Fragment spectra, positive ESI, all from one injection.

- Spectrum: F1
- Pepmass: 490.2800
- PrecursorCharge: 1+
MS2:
mz 56.340; h 2.29
mz 57.071; h 11.87; annotation C4H9+
mz 59.840; h 2.42
mz 73.598; h 2.46
mz 74.097; h 100.00; annotation C4H12N+
mz 75.562; h 2.60
mz 152.696; h 2.56
mz 157.243; h 2.93
mz 217.435; h 20.72
mz 250.170; h 2.44
//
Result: Best ion formula, uncertain: C27H40NO7+. This ion alone may not settle the call. Confidence 0.71. Elutes at 468 s.

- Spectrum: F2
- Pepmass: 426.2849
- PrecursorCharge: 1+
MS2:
mz 57.070; h 10.25; annotation C4H9+
mz 74.097; h 100.00; annotation C4H12N+
mz 130.930; h 3.08
mz 216.072; h 2.75
mz 219.847; h 12.94
//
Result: Best ion formula, uncertain: C23H40NO6+. Confidence 0.82. Elutes at 468 s.

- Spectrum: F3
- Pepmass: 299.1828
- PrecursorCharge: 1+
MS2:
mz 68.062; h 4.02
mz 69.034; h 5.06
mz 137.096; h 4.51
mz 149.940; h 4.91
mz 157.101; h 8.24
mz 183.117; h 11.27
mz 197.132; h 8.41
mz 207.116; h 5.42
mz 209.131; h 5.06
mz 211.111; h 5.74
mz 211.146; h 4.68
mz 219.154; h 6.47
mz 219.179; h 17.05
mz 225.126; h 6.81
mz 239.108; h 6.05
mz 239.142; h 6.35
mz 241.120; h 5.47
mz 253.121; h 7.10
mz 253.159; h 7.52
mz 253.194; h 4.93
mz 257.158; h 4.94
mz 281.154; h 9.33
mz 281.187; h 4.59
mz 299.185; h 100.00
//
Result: Small ions: 157.101 C12H13+, 69.034 C4H5O+. Elutes at 471 s.

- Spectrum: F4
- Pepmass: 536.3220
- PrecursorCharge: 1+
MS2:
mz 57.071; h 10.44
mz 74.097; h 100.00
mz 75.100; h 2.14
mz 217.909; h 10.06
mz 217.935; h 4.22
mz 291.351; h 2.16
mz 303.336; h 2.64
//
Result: Small ions: 74.097 C4H12N+. Tentative formulas, best first: C29H46NO8+ (41% of fragment height). Elutes at 468 s.

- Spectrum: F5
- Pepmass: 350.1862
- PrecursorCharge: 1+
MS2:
mz 57.070; h 2.28
mz 74.097; h 19.57; annotation C4H12N+
mz 153.069; h 3.89
mz 181.065; h 100.00; annotation C13H9O+
mz 218.033; h 10.56
mz 238.123; h 6.46; annotation C16H16NO+
//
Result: Best ion formula, uncertain: C21H24N3O2+. Confidence 0.68. Elutes at 460 s.

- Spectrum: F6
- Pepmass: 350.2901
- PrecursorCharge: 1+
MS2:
mz 57.071; h 11.83; annotation C4H9+
mz 74.097; h 100.00; annotation C4H12N+
mz 97.895; h 4.05
mz 115.134; h 4.43
mz 132.866; h 4.14
mz 132.880; h 4.65
mz 163.920; h 4.08
mz 303.336; h 8.81
//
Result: Best ion formula, uncertain: C18H40NO5+. Confidence 0.66. Elutes at 472 s.

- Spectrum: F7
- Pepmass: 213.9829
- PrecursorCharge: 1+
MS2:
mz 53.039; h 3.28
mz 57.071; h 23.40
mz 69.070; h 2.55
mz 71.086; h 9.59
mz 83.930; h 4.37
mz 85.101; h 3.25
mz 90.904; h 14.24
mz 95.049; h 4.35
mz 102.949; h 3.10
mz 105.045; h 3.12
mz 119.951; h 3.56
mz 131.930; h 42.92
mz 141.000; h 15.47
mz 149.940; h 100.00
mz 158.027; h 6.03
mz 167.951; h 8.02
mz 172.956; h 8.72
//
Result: Likely inorganic or metal-containing ion. A better scan would help confirm this. Confidence 0.78. Elutes at 455 s.

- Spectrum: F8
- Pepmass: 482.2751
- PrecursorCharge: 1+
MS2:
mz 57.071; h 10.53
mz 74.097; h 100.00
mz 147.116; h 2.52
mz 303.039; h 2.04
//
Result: Small ions: 74.097 C4H12N+. Tentative formulas, best first: C25H40NO8+ (53% of fragment height). Elutes at 457 s.

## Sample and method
Source given for the study: environmental samples
Mass spectrometer: Q Exactive
Sample: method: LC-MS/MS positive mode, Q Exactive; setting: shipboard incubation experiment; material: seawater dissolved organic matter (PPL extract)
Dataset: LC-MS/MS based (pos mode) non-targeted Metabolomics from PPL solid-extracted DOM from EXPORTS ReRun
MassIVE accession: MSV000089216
